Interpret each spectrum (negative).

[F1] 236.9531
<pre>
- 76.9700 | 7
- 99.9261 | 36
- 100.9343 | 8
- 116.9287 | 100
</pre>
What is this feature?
Likely inorganic or metal-containing ion. This scan alone may not settle the call. Estimated probability 0.78. RT = 13.3 min Energy setting: 77.

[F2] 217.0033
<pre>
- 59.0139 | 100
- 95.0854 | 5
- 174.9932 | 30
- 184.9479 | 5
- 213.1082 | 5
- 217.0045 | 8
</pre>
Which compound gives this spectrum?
Losses from the precursor: C2H2O to 174.9932. Tentative formulas, best first: C4H11O6P2- (score 0.37, explains 70%); C5H5N4O4S- (score 0.09, explains 70%). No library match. RT = 13.4 min Energy setting: 77.

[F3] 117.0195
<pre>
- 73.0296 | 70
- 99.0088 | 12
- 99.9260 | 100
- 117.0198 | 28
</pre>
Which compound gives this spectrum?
Losses from the precursor: CO2 to 73.0296. Fragment formulas: 99.0088 C4H3O3-, 73.0296 C3H5O2-. The ion is C4H5O4-. The spectrum may be mixed. RT = 13.4 min Energy setting: 77.

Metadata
Organism: Escherichia coli
MS platform: Thermo Orbitrap Exploris 240
Time: 2 h
Strain: clinical isolate
Material: bacterial cell pellet
Treatment: untreated growth control
Sample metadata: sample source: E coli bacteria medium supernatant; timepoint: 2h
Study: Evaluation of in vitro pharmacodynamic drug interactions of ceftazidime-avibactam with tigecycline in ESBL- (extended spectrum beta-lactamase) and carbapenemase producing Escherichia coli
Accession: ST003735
